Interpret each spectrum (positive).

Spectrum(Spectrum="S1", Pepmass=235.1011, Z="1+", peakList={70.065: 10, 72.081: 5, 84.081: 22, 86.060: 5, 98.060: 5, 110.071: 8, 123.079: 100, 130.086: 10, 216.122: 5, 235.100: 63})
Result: Fragments with one fitting formula: 70.065 C4H8N+. Formula candidates: C11H15N4S+ (48% of fragment height). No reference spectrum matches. RT = 0.3 min

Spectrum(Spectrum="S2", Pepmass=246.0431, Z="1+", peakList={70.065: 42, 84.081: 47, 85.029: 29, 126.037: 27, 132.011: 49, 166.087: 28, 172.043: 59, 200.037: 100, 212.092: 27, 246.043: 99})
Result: Mass differences fit CH2O2 to 200.037, C2H2O3 to 172.043, SO3 to 166.087. Formula candidates: C9H12NO5S+ (84% of fragment height). Top candidate: [M+H]+ of C9H11NO5S. Assuming C9H12NO5S+: fragment formulas: 200.037 C8H10NO3S+, 172.043 C7H10NO2S+, 166.087 C9H12NO2+, 132.011 C4H6NO2S+, 126.037 C6H8NS+, 85.029 C4H5O2+, 84.081 C5H10N+, 70.065 C4H8N+. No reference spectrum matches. RT = 0.6 min

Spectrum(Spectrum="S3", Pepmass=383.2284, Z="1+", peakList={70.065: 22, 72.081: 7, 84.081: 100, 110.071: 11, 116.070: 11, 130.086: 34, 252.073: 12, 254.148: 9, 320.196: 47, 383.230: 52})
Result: Ion formula probably C18H31N4O5+. This ion alone may not settle the call. (p = 0.54). RT = 0.6 min.
Peaks: 383.230 = precursor | 320.196 = C17H26N3O3+ (CH5NO2 lost) | 252.073 = C11H12N2O5+• | 130.086 = C6H12NO2+ | 116.070 = C5H10NO2+ | 110.071 = C5H8N3+ | 84.081 = C5H10N+ | 72.081 = C4H10N+ | 70.065 = C4H8N+

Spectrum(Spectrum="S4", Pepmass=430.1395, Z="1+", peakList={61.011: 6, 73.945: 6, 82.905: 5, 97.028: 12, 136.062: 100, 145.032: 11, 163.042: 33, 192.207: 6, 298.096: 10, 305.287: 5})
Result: Ion C16H24N5O7S+, likely [M+H]+ of C16H23N5O7S; structure open. (p = 0.88). RT = 1.3 min.
Structure candidates for C16H23N5O7S [M+H]+, most likely first: CSCC1OC(n2cnc3c(NC4OC(CO)C(O)C4O)ncnc32)C(O)C1O (in silico) (20%) | not listed (80%)
Peaks: 298.096 = C11H16N5O3S+ | 163.042 = C6H11O3S+ | 145.032 = C6H9O2S+ | 136.062 = C5H6N5+ | 97.028 = C5H5O2+ | 61.011 = C2H5S+

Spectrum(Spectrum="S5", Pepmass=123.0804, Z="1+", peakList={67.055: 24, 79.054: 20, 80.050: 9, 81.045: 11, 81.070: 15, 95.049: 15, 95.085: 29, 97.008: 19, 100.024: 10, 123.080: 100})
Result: Ion C8H11O+, likely [M+H]+ of C8H10O; structure open. (p = 0.80). RT = 1.5 min.
Structure candidates for C8H10O [M+H]+, most likely first: 4-Ethylphenol, CCc1ccc(O)cc1 (6%) | 2-Phenylethanol, OCCc1ccccc1 (3%) | 2-Ethylphenol, CCc1ccccc1O (3%) | not listed (88%)
Peaks: 123.080 = precursor | 95.085 = C7H11+ (CO lost) | 95.049 = C6H7O+ (C2H4 lost) | 81.070 = C6H9+ (C2H2O lost) | 79.054 = C6H7+ (C2H4O lost) | 67.055 = C5H7+ (C3H4O lost)

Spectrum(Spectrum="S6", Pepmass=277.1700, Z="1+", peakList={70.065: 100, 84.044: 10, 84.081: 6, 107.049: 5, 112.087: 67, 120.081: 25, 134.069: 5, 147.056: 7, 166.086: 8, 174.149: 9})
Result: Fragments with one fitting formula: 174.149 C9H20NO2+, 120.081 C8H10N+, 112.087 C5H10N3+, 84.081 C5H10N+, 84.044 C4H6NO+, 70.065 C4H8N+. Often a marker: 120.081 (phenylalanine immonium), 70.065 (proline immonium); isomers are possible. No formula scored well. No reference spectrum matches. RT = 1.6 min

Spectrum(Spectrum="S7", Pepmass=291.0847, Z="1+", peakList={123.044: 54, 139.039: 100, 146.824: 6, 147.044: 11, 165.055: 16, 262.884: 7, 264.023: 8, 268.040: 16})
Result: [M+H]+ of C15H14O6; best candidate, uncertain: epicatechin, Oc1cc(O)c2c(c1)OC(c1ccc(O)c(O)c1)C(O)C2. (p = 0.65). RT = 1.7 min.
Structure candidates for C15H14O6 [M+H]+, most likely first: epicatechin, Oc1cc(O)c2c(c1)OC(c1ccc(O)c(O)c1)C(O)C2 (65%) | not listed (35%)
Peaks: 165.055 = C9H9O3+ | 147.044 = C9H7O2+ | 139.039 = C7H7O3+ | 123.044 = C7H7O2+

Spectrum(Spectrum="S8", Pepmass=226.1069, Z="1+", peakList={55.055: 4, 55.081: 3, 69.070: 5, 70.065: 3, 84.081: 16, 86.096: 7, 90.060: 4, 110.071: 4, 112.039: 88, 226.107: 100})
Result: Ion formula probably C11H16NO4+. (p = 0.66). RT = 1.9 min.
Peaks: 226.107 = precursor | 112.039 = C5H6NO2+ | 86.096 = C5H12N+ | 84.081 = C5H10N+ | 69.070 = C5H9+ | 55.055 = C4H7+

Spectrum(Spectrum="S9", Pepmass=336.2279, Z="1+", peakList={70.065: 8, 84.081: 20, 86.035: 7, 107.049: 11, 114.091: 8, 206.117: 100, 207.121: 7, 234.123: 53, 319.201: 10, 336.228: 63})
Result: Ion C18H30N3O3+, likely [M+H]+ of C18H29N3O3; structure open. A better scan would help confirm this. (p = 0.90). RT = 2.1 min.
Structure candidates for C18H29N3O3 [M+H]+, most likely first: CC(=O)NCCCCNCCCNC(=O)CCc1ccc(O)cc1 (in silico) (20%) | not listed (80%)
Peaks: 336.228 = precursor | 319.201 = C18H27N2O3+ (NH3 lost) | 234.123 = C12H16N3O2+ | 206.117 = C12H16NO2+ | 114.091 = C6H12NO+ | 107.049 = C7H7O+ | 84.081 = C5H10N+ | 70.065 = C4H8N+

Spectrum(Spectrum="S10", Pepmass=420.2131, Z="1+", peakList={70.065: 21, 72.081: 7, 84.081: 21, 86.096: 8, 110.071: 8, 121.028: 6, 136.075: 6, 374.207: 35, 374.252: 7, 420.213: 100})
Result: Mass differences fit CH2O2 to 374.207. Fragments with one fitting formula: 110.071 C5H8N3+, 86.096 C5H12N+, 84.081 C5H10N+, 72.081 C4H10N+, 70.065 C4H8N+. Often a marker: 110.071 (histidine immonium), 86.096 (leucine or isoleucine immonium), 84.081 (lysine or pipecolate immonium); isomers are possible. Formula candidates: C21H30N3O6+ (78% of fragment height); C24H31NNaO4+ (71% of fragment height). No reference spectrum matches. RT = 2.1 min

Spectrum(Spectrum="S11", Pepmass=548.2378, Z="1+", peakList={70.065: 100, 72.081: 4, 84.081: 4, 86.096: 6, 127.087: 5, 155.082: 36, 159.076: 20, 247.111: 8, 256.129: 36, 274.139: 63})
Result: Ion formula probably C22H38N5O9S+. (p = 0.77). RT = 2.2 min.
Peaks: 274.139 = C11H20N3O5+ | 256.129 = C11H18N3O4+ | 159.076 = C6H11N2O3+ | 155.082 = C7H11N2O2+ | 127.087 = C6H11N2O+ | 86.096 = C5H12N+ | 84.081 = C5H10N+ | 72.081 = C4H10N+ | 70.065 = C4H8N+

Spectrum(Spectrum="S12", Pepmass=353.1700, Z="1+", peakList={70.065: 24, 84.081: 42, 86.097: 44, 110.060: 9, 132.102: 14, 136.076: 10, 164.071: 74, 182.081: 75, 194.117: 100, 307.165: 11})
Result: Ion formula probably C17H25N2O6+. (p = 0.65). RT = 2.4 min.
Peaks: 307.165 = C16H23N2O4+ (CH2O2 lost) | 194.117 = C11H16NO2+ | 182.081 = C9H12NO3+ | 164.071 = C9H10NO2+ | 136.076 = C8H10NO+ | 132.102 = C6H14NO2+ | 110.060 = C6H8NO+ | 86.097 = C5H12N+ | 84.081 = C5H10N+ | 70.065 = C4H8N+

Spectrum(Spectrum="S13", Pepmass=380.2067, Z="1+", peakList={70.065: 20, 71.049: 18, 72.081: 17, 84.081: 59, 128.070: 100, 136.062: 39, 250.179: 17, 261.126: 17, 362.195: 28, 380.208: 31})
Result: Ion C20H30NO6+, likely [M+H]+ of C20H29NO6; structure open. (p = 0.74). RT = 2.6 min.
Peaks: 380.208 = precursor | 362.195 = C20H28NO5+ (H2O lost) | 261.126 = C19H17O+ | 250.179 = C15H24NO2+ | 128.070 = C6H10NO2+ | 84.081 = C5H10N+ | 72.081 = C4H10N+ | 71.049 = C4H7O+ | 70.065 = C4H8N+

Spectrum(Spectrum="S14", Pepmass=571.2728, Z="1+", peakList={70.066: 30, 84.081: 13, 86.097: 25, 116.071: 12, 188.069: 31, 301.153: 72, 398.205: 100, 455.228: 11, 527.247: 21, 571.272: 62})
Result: Ion formula probably C27H40N4NaO8+. This ion alone may not settle the call. (p = 0.69). RT = 3.2 min.
Peaks: 571.272 = precursor | 455.228 = C24H31N4O5+ | 398.205 = C20H29N3NaO4+ | 301.153 = C15H22N2NaO3+ | 188.069 = C9H11NNaO2+ | 116.071 = C5H10NO2+ | 86.097 = C5H12N+ | 84.081 = C5H10N+ | 70.066 = C4H8N+

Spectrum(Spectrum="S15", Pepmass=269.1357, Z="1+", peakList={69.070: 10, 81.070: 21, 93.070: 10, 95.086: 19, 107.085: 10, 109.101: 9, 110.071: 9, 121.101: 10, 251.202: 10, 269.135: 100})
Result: Fragments with one fitting formula: 110.071 C5H8N3+, 109.101 C8H13+, 107.085 C8H11+, 95.086 C7H11+, 93.070 C7H9+, 81.070 C6H9+, 69.070 C5H9+. Often a marker: 110.071 (histidine immonium); isomers are possible. No formula scored well. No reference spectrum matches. RT = 3.9 min

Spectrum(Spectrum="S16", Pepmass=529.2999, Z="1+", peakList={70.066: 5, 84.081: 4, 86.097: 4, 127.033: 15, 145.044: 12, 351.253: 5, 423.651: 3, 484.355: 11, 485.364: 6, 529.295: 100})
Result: Fragments with one fitting formula: 86.097 C5H12N+, 84.081 C5H10N+, 70.066 C4H8N+. Often a marker: 86.097 (leucine or isoleucine immonium), 84.081 (lysine or pipecolate immonium), 70.066 (proline immonium); isomers are possible. No formula scored well. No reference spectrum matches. RT = 4.6 min

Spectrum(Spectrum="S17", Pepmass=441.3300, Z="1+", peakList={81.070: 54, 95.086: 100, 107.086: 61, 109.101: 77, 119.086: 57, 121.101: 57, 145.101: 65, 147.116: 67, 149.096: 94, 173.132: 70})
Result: Fragments with one fitting formula: 173.132 C13H17+, 149.096 C10H13O+, 147.116 C11H15+, 145.101 C11H13+, 121.101 C9H13+, 119.086 C9H11+, 109.101 C8H13+, 107.086 C8H11+, 95.086 C7H11+, 81.070 C6H9+. Formula candidates: C24H45N2O5+ (100% of fragment height). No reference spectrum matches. RT = 4.8 min

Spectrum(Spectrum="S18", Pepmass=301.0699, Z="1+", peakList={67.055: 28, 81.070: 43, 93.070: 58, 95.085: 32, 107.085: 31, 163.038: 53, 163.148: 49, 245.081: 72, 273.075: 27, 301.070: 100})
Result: Ion formula C16H13O6+; adduct and structure open. RT = 4.9 min

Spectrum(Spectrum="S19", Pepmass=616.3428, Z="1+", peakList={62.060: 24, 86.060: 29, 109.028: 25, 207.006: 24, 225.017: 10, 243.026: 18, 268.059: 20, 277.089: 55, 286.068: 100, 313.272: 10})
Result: Ion C27H55NO12P+, likely [M+H]+ of C27H54NO12P; structure open. (p = 0.83). RT = 6.0 min.
Structure candidates for C27H54NO12P [M+H]+, most likely first: CCCCCCCCCCCCCCCC(=O)OCC(O)COC1OC(COP(=O)(O)OCCN)C(O)C(O)C1O (in silico) (17%) | not listed (83%)
Peaks: 286.068 = C8H17NO8P+ | 268.059 = C8H15NO7P+ | 243.026 = C6H12O8P+ | 225.017 = C6H10O7P+ | 207.006 = C6H8O6P+ | 109.028 = C6H5O2+ | 86.060 = C4H8NO+ | 62.060 = C2H8NO+

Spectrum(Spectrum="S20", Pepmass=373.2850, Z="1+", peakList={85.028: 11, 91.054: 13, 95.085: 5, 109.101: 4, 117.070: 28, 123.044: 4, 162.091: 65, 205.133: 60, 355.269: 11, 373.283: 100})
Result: Ion formula probably C23H37N2O2+. This ion alone may not settle the call. (p = 0.71). RT = 6.2 min.
Peaks: 373.283 = precursor | 205.133 = C12H17N2O+ | 162.091 = C10H12NO+ | 123.044 = C7H7O2+ | 117.070 = C9H9+ | 109.101 = C8H13+ | 95.085 = C7H11+ | 91.054 = C7H7+ | 85.028 = C4H5O2+

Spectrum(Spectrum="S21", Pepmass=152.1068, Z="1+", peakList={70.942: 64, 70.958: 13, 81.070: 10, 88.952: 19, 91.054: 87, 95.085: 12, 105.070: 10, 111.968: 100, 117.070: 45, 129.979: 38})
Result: Ion formula C9H14NO+; adduct and structure open. Much of the strong signal is not assigned to this ion. RT = 6.2 min

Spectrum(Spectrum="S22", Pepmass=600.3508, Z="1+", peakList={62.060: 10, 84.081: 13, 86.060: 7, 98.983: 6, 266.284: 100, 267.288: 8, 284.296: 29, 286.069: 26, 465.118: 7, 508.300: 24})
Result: Fragments with one fitting formula: 86.060 C4H8NO+, 84.081 C5H10N+, 62.060 C2H8NO+. Formula candidates: C34H50NO8+ (79% of fragment height). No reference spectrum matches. RT = 6.3 min

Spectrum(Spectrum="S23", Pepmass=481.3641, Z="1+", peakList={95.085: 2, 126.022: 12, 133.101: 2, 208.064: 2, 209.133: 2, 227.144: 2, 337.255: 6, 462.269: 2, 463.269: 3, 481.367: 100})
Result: Fragments with one fitting formula: 133.101 C10H13+, 95.085 C7H11+. No formula scored well. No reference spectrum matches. RT = 7.1 min

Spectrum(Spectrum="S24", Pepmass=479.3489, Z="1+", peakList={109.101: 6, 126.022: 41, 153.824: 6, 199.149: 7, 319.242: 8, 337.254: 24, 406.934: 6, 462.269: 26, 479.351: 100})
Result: Ion formula C30H48NaO3+; adduct and structure open. This ion alone may not settle the call. RT = 7.3 min

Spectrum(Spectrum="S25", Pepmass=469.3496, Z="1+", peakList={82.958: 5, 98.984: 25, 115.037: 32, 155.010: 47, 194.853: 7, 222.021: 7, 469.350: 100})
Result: Formula candidates: C25H50NaO6+ (70% of fragment height). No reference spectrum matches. RT = 7.4 min

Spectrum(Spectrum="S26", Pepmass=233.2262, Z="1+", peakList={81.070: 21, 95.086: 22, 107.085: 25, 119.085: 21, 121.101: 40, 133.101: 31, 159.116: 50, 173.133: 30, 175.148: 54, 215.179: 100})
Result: Ion formula probably C17H29+. (p = 0.53). RT = 7.9 min.
Peaks: 175.148 = C13H19+ (C4H10 lost) | 133.101 = C10H13+ | 121.101 = C9H13+ | 119.085 = C9H11+ | 107.085 = C8H11+ | 95.086 = C7H11+ | 81.070 = C6H9+

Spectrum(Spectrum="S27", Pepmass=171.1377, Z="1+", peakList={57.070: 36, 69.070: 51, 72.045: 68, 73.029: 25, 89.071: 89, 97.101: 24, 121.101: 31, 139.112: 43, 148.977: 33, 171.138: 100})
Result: Ion C10H19O2+, likely [M+H]+ of C10H18O2; structure open. (p = 0.71). RT = 8.0 min.
Peaks: 171.138 = precursor | 139.112 = C9H15O+ (CH4O lost) | 121.101 = C9H13+ (CH6O2 lost) | 97.101 = C7H13+ (C3H6O2 lost) | 73.029 = C3H5O2+ (C7H14 lost) | 69.070 = C5H9+ | 57.070 = C4H9+

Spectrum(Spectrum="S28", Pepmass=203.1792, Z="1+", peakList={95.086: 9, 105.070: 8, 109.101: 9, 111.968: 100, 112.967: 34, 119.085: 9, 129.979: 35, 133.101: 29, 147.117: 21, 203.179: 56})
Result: Ion formula probably C15H23+. The call may need more than this one scan. Much of the strong signal is not assigned to this ion. RT = 8.3 min

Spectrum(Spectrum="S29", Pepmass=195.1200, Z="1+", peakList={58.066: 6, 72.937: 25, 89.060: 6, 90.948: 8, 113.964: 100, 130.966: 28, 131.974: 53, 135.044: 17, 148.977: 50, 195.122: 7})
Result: No formula scored well. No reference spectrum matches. RT = 9.3 min

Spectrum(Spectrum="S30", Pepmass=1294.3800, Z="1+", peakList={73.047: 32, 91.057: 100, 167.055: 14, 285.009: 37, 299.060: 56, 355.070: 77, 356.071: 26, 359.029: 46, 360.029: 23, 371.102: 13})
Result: Reads as siloxane background ion. (p = 0.95). RT = 10.1 min

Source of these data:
Organism or sample type: Mus musculus
Acquired on: Q Exactive
Study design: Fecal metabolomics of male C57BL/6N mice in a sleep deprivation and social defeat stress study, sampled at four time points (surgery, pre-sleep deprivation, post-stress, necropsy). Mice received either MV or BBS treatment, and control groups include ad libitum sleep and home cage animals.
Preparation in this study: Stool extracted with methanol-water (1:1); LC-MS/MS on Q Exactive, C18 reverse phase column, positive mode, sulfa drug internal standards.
Time: post stress
Method: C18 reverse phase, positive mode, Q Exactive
Strain: C57BL/6N
Sleep: sleep deprivation
Latitude and longitude as deposited: 42.06 N, 87.67 W
Extract: methanol-water (1:1)
Treatment: MV
Material: stool
Title: ONR Primary - Stool
Keywords: sleep, GNPS, ONR, Stool, Metabolomics
